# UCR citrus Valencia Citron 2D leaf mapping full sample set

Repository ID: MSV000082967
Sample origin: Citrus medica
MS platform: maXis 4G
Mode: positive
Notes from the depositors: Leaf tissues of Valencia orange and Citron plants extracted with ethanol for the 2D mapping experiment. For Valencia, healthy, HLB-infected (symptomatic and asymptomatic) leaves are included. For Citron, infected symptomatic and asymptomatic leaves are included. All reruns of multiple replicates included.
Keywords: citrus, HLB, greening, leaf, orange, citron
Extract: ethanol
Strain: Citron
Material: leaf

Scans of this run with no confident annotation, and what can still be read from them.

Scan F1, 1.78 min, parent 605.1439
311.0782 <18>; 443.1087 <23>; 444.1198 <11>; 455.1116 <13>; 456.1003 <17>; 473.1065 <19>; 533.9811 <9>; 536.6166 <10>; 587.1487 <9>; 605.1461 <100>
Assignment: Ion formula probably C26H30NaO15+. This scan alone may not settle the call. (p = 0.79)

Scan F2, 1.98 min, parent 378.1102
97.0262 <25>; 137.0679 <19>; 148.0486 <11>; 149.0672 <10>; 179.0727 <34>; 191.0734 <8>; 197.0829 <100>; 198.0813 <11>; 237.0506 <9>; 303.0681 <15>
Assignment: Candidate ion formulas, none certain: C17H20N3O5S+ 0.19.

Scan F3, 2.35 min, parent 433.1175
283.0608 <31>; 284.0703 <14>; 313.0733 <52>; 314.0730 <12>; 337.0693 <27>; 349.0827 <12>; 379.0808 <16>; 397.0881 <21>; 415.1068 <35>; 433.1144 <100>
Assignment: Ion formula probably C21H22ClN2O6+. (p = 0.59).
Possible structures for C21H21ClN2O6 [M+H]+ (probability): OCC1OC(c2ccc(Cl)c(Cc3ccc(-c4ccoc4)nn3)c2)C(O)C(O)C1O 15%; OCC1OC(c2ccc(Cl)c(Cc3ccc(-c4ccco4)nn3)c2)C(O)C(O)C1O 10%; none of these 75%
Peak formulas, by exact mass: 433.1144 C21H22ClN2O6+ precursor; 415.1068 C21H20ClN2O5+; 349.0827 C18H18ClO5+; 313.0733 C17H14ClN2O2+; 284.0703 C19H10NO2+

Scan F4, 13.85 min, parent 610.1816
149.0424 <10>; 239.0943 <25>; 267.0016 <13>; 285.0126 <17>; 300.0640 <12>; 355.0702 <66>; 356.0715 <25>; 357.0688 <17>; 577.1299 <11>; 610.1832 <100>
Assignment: Likely siloxane background ion. This scan alone may not settle the call. (p = 0.93)

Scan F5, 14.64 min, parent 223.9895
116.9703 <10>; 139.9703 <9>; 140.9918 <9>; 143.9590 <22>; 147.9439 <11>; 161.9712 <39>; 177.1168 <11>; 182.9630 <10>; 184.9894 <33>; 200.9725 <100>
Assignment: Likely inorganic or metal-containing ion. (p = 0.80)
